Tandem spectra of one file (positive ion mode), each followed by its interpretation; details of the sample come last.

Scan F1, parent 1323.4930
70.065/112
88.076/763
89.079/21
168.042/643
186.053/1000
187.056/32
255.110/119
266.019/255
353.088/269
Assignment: Low-mass fragments fit 88.076 C4H10NO+, 70.065 C4H8N+. Formula: undetermined. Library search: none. RT = 163 s

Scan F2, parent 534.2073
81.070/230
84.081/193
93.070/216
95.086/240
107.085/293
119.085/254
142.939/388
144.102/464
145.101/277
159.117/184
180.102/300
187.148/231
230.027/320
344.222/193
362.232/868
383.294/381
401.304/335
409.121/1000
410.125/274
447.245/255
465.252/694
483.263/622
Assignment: Low-mass fragments fit 159.117 C12H15+, 145.101 C11H13+, 119.085 C9H11+, 107.085 C8H11+, 95.086 C7H11+, 93.070 C7H9+, 84.081 C5H10N+, 81.070 C6H9+. Commonly read as 84.081 (lysine or pipecolate immonium), though other structures fit. Formula: undetermined. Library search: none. RT = 231 s

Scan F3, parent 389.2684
62.060/159
91.054/130 [C7H7+]
95.085/97 [C7H11+]
105.070/100 [C8H9+]
107.086/101 [C8H11+]
119.085/98 [C9H11+]
133.101/100
145.101/290 [C11H13+]
147.117/655 [C11H15+]
159.117/106 [C12H15+]
161.132/123 [C12H17+]
165.127/99 [C11H17O+]
199.148/101 [C15H19+]
211.148/90 [C16H19+]
213.164/103 [C16H21+]
307.241/138 [C23H31+]
325.252/1000 [C23H33O+]
326.256/312
335.237/143 [C24H31O+]
353.247/288 [C24H33O2+]
371.258/682 [C24H35O3+]
372.262/202
Assignment: Likely formula C24H36O4 ([M+H]+, ion C24H37O4+). Class: Steroids and steroid derivatives. RT = 290 s.
Structure candidates for C24H36O4 [M+H]+, most likely first: 3,12-Diketocholanic acid, CC(CCC(=O)O)C1CCC2C3CCC4CC(=O)CCC4(C)C3CC(=O)C12C, p=0.48; 7,12-Dioxo-5beta-cholan-24-oic acid, CC(CCC(=O)O)C1CCC2C3C(=O)CC4CCCCC4(C)C3CC(=O)C12C, p=0.04; CC(CCC(=O)O)C1CCC2C3CCC4CCCC(=O)C4(C)C3CC(=O)C12C, p=0.04; 3,7-Diketocholanic acid, CC(CCC(=O)O)C1CCC2C3C(=O)CC4CC(=O)CCC4(C)C3CCC12C, p=0.03; not listed, p=0.41

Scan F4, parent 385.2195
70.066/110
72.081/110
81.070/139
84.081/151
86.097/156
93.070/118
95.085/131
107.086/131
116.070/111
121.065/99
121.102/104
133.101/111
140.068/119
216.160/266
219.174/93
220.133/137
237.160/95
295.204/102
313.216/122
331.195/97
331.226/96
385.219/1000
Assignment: Low-mass fragments fit 116.070 C5H10NO2+, 107.086 C8H11+, 95.085 C7H11+, 93.070 C7H9+, 86.097 C5H12N+, 84.081 C5H10N+, 81.070 C6H9+, 72.081 C4H10N+, 70.066 C4H8N+. Commonly read as 86.097 (leucine or isoleucine immonium), 84.081 (lysine or pipecolate immonium), 70.066 (proline immonium), though other structures fit. Formula: undetermined. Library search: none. RT = 182 s

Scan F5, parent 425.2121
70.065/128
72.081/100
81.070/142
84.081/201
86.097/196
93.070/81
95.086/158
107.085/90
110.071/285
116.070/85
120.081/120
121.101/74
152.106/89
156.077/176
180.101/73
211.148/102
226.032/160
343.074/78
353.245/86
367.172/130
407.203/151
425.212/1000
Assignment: Neutral losses: H2O to 407.203. Low-mass fragments fit 120.081 C8H10N+, 116.070 C5H10NO2+, 107.085 C8H11+, 95.086 C7H11+, 93.070 C7H9+, 86.097 C5H12N+, 84.081 C5H10N+, 81.070 C6H9+, 72.081 C4H10N+, 70.065 C4H8N+. Commonly read as 120.081 (phenylalanine immonium), 86.097 (leucine or isoleucine immonium), 84.081 (lysine or pipecolate immonium), though other structures fit. Formula: undetermined. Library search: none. RT = 181 s

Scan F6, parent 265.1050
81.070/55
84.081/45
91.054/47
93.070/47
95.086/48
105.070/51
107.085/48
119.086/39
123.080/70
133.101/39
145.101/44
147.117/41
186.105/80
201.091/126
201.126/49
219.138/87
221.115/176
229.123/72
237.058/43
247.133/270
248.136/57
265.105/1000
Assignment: Neutral losses: CO2 to 221.115. Low-mass fragments fit 119.086 C9H11+, 107.085 C8H11+, 105.070 C8H9+, 95.086 C7H11+, 93.070 C7H9+, 91.054 C7H7+, 84.081 C5H10N+, 81.070 C6H9+. Commonly read as 91.054 (benzyl or tropylium), 84.081 (lysine or pipecolate immonium), though other structures fit. Formula: undetermined. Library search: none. RT = 180 s

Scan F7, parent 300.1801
58.066/124
81.070/180 [C6H9+]
84.081/109
93.070/131 [C7H9+]
95.086/240 [C7H11+]
105.070/109 [C8H9+]
107.049/153 [C7H7O+]
107.085/158 [C8H11+]
109.101/117 [C8H13+]
121.101/174
123.044/228 [C7H7O2+]
133.101/149
145.102/153 [C11H13+]
151.039/490 [C8H7O3+]
159.117/128 [C12H15+]
173.133/109 [C13H17+]
193.086/904
194.089/156
205.086/535 [C12H13O3+]
211.097/188 [C11H15O4+]
247.133/1000 [C15H19O3+]
248.137/161
Assignment: Tentative composition C15H26NO5+. RT = 202 s

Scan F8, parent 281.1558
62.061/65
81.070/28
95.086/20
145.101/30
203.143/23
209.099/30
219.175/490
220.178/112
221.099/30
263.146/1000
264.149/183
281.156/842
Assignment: Neutral losses: H2O to 263.146. Tentative formulas, best first: C16H25O2S+ (76% of fragment height). Top candidate: [M+H]+ of C16H24O2S. Assuming C16H25O2S+: fragments: 263.146 C16H23OS+, 219.175 C15H23O+. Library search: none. RT = 211 s

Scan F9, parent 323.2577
62.060/824
67.055/263 [C5H7+]
69.070/406 [C5H9+]
81.070/977 [C6H9+]
83.086/414 [C6H11+]
93.070/389 [C7H9+]
95.049/401 [C6H7O+]
95.085/984 [C7H11+]
105.070/275 [C8H9+]
107.085/435 [C8H11+]
109.101/686 [C8H13+]
119.085/288 [C9H11+]
121.101/483
133.101/384
137.096/634 [C9H13O+]
149.132/382 [C11H17+]
165.091/783 [C10H13O2+]
166.095/491
193.122/326 [C12H17O2+]
263.149/318
305.247/447 [C20H33O2+]
323.257/1000 [C20H35O3+ precursor]
Assignment: Likely formula C20H34O3 ([M+H]+, ion C20H35O3+). RT = 289 s

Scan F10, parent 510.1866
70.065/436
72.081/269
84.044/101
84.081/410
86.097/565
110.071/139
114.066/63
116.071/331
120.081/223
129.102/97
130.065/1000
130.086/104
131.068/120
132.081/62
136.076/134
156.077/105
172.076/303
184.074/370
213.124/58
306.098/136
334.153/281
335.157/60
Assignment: Neutral losses: C6H8O6 to 334.153. Low-mass fragments fit 132.081 C9H10N+, 130.065 C9H8N+, 120.081 C8H10N+, 116.071 C5H10NO2+, 86.097 C5H12N+, 84.081 C5H10N+, 84.044 C4H6NO+, 72.081 C4H10N+, 70.065 C4H8N+. Commonly read as 130.065 (indole methylene), 120.081 (phenylalanine immonium), 84.081 (lysine or pipecolate immonium), though other structures fit. Formula: undetermined. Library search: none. RT = 158 s

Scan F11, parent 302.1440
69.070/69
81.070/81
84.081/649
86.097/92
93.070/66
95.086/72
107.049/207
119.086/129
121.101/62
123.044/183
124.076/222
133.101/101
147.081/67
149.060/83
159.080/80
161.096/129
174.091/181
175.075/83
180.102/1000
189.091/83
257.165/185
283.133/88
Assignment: Low-mass fragments fit 119.086 C9H11+, 95.086 C7H11+, 93.070 C7H9+, 86.097 C5H12N+, 84.081 C5H10N+, 81.070 C6H9+, 69.070 C5H9+. Commonly read as 84.081 (lysine or pipecolate immonium), though other structures fit. Formula: undetermined. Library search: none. RT = 157 s

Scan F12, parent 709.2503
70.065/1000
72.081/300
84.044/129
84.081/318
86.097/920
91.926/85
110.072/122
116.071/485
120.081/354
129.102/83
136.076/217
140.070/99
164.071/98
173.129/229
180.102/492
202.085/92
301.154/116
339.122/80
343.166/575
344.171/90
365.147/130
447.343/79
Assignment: Low-mass fragments fit 120.081 C8H10N+, 116.071 C5H10NO2+, 86.097 C5H12N+, 84.081 C5H10N+, 84.044 C4H6NO+, 72.081 C4H10N+, 70.065 C4H8N+. Commonly read as 120.081 (phenylalanine immonium), 86.097 (leucine or isoleucine immonium), 84.081 (lysine or pipecolate immonium), though other structures fit. Tentative formulas, best first: C25H45N2O21+ (97% of fragment height). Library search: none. RT = 166 s

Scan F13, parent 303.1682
67.054/22
69.070/33
81.070/61 [C6H9+]
83.086/26
91.054/43 [C7H7+]
95.085/64 [C7H11+]
107.086/21
109.101/61 [C8H13+]
119.085/25
123.116/25
124.076/241 [C7H10NO+]
133.101/29
138.091/36
165.164/117
180.102/1000 [C10H14NO2+]
181.105/102
189.164/71 [C14H21+]
207.174/44 [C14H23O+]
303.169/40 [C17H23N2O3+ precursor]
Assignment: Tentative composition C17H23N2O3+. RT = 271 s

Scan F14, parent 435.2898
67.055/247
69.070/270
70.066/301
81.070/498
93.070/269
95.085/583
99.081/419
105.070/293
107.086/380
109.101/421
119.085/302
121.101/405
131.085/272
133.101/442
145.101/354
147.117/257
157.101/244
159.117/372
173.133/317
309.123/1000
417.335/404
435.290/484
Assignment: Low-mass fragments fit 173.133 C13H17+, 159.117 C12H15+, 157.101 C12H13+, 147.117 C11H15+, 145.101 C11H13+, 131.085 C10H11+, 119.085 C9H11+, 109.101 C8H13+, 107.086 C8H11+, 105.070 C8H9+, 95.085 C7H11+, 93.070 C7H9+, 81.070 C6H9+, 70.066 C4H8N+, 69.070 C5H9+, 67.055 C5H7+. Commonly read as 70.066 (proline immonium), though other structures fit. Formula: undetermined. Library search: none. RT = 217 s

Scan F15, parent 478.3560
69.070/152 [C5H9+]
81.070/248 [C6H9+]
93.070/150 [C7H9+]
95.086/300 [C7H11+]
107.085/162 [C8H11+]
109.101/302 [C8H13+]
119.085/312 [C9H11+]
121.101/199
133.101/169
135.117/146 [C10H15+]
137.059/191 [C8H9O2+]
143.107/153 [C8H15O2+]
149.096/510 [C10H13O+]
151.075/758 [C9H11O2+]
159.117/156 [C12H15+]
163.075/147 [C10H11O2+]
165.091/147 [C10H13O2+]
191.106/1000 [C12H15O2+]
192.110/146
205.123/204 [C13H17O2+]
305.265/165
437.193/415
Assignment: Likely formula C28H44O5 ([M+NH4]+, ion C28H48NO5+). This scan alone may not settle the call. RT = 292 s

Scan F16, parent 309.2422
67.055/560 [C5H7+]
71.086/933 [C5H11+]
79.054/309 [C6H7+]
81.070/522 [C6H9+]
83.086/286 [C6H11+]
93.070/508 [C7H9+]
95.086/476 [C7H11+]
97.101/357 [C7H13+]
99.080/788 [C6H11O+]
105.070/260 [C8H9+]
107.086/435 [C8H11+]
109.101/391 [C8H13+]
121.101/385
125.096/495 [C8H13O+]
133.101/261
135.117/376 [C10H15+]
147.117/283 [C11H15+]
151.112/433 [C10H15O+]
161.133/280 [C12H17+]
165.127/253 [C11H17O+]
259.205/274 [C18H27O+]
277.216/1000 [C18H29O2+]
Assignment: Tentatively the lipid FA 18:3;O methyl ester (C19H32O3, [M+H]+). RT = 271 s

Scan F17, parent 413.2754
69.070/67 [C5H9+]
81.070/119 [C6H9+]
84.081/181 [C5H10N+]
95.086/154 [C7H11+]
107.086/74 [C8H11+]
109.101/102 [C8H13+]
115.075/154 [C6H11O2+]
119.085/71 [C9H11+]
121.101/97
133.101/68
135.117/86 [C10H15+]
147.117/71 [C11H15+]
149.096/193 [C10H13O+]
149.132/56 [C11H17+]
150.099/106
159.117/68 [C12H15+]
161.133/78 [C12H17+]
175.112/70 [C12H15O+]
176.115/61
189.127/198 [C13H17O+]
190.131/144
413.277/1000 [C23H38N2NaO3+ precursor]
Assignment: Likely formula C23H38N2O3 ([M+Na]+, ion C23H38N2NaO3+). Class: Carboxylic acids and derivatives. Another ion of the same compound would help confirm this. RT = 310 s

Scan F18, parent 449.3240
81.070/480 [C6H9+]
93.070/352 [C7H9+]
95.085/430 [C7H11+]
105.070/238 [C8H9+]
107.086/377 [C8H11+]
109.101/308 [C8H13+]
121.101/274
133.101/289
136.062/213
137.046/1000
145.101/312 [C11H13+]
147.116/229 [C11H15+]
157.101/216 [C12H13+]
159.116/315 [C12H15+]
271.205/211 [C19H27O+]
287.201/219 [C19H27O2+]
339.232/211
371.259/230 [C24H35O3+]
395.295/264 [C27H39O2+]
413.306/478 [C27H41O3+]
431.317/547 [C27H43O4+]
432.318/268
Assignment: Composition C27H45O5+; not identified further. Class: Steroids and steroid derivatives. This scan alone may not settle the call. RT = 218 s

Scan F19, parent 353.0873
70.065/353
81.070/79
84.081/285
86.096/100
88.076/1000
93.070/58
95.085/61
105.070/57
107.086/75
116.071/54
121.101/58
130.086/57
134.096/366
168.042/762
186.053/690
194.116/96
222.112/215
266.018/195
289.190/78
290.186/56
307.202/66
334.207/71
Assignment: Likely metal adduct ion. RT = 163 s

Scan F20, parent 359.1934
69.070/81 [C5H9+]
81.070/159 [C6H9+]
84.081/147 [C5H10N+]
85.065/78 [C5H9O+]
86.097/107 [C5H12N+]
93.070/165 [C7H9+]
95.086/172 [C7H11+]
97.065/83 [C6H9O+]
105.070/108 [C8H9+]
107.086/120 [C8H11+]
109.101/113 [C8H13+]
111.080/85 [C7H11O+]
119.086/91 [C9H11+]
121.101/96
133.101/77
180.080/127 [C13H10N+]
286.179/148 [C18H24NO2+]
298.179/88 [C19H24NO2+]
324.159/310 [C20H22NO3+]
342.170/1000 [C20H24NO4+]
343.174/271
359.195/250 [C20H27N2O4+ precursor]
Assignment: Tentative composition C20H27N2O4+. This scan alone may not settle the call. RT = 181 s.
Structure candidates for C20H26N2O4 [M+H]+, most likely first: O=C(O)CCCCCCCC1NC(C(=O)O)Cc2c1[nH]c1ccccc21 (in silico), p=0.14; not listed, p=0.86

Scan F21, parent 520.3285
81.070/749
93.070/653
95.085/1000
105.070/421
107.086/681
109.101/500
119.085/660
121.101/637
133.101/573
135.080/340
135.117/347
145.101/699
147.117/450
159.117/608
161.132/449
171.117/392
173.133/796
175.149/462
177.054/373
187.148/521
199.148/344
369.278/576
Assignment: Low-mass fragments fit 173.133 C13H17+, 171.117 C13H15+, 161.132 C12H17+, 159.117 C12H15+, 147.117 C11H15+, 145.101 C11H13+, 135.117 C10H15+, 119.085 C9H11+, 109.101 C8H13+, 107.086 C8H11+, 105.070 C8H9+, 95.085 C7H11+, 93.070 C7H9+, 81.070 C6H9+. Tentative formulas, best first: C29H46NO7+ (100% of fragment height). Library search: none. RT = 255 s

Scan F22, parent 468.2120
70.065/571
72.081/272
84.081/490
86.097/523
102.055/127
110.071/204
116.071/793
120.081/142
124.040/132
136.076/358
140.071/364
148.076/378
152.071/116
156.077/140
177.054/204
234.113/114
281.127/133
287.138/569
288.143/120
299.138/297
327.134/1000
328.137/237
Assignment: Low-mass fragments fit 120.081 C8H10N+, 116.071 C5H10NO2+, 102.055 C4H8NO2+, 86.097 C5H12N+, 84.081 C5H10N+, 72.081 C4H10N+, 70.065 C4H8N+. Commonly read as 86.097 (leucine or isoleucine immonium), 84.081 (lysine or pipecolate immonium), 70.065 (proline immonium), though other structures fit. Tentative formulas, best first: C25H30N3O6+ (96% of fragment height). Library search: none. RT = 157 s

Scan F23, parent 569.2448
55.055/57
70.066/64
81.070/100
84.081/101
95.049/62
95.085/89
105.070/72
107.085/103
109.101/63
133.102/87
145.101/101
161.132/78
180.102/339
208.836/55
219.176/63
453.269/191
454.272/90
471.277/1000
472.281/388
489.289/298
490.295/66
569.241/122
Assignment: Neutral losses: SO3 to 489.289. Low-mass fragments fit 161.132 C12H17+, 145.101 C11H13+, 109.101 C8H13+, 107.085 C8H11+, 105.070 C8H9+, 95.085 C7H11+, 84.081 C5H10N+, 81.070 C6H9+, 70.066 C4H8N+, 55.055 C4H7+. Formula: undetermined. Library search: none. RT = 267 s

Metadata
Organism: Mus musculus
MS platform: Q Exactive
Preparation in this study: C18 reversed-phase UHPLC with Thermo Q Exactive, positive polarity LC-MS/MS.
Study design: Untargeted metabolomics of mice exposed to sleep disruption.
Strain: C57BL/6N
Treatment: sleep disruption (group not specified)
Method: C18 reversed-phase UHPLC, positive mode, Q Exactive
Study: ONR MouseStudy
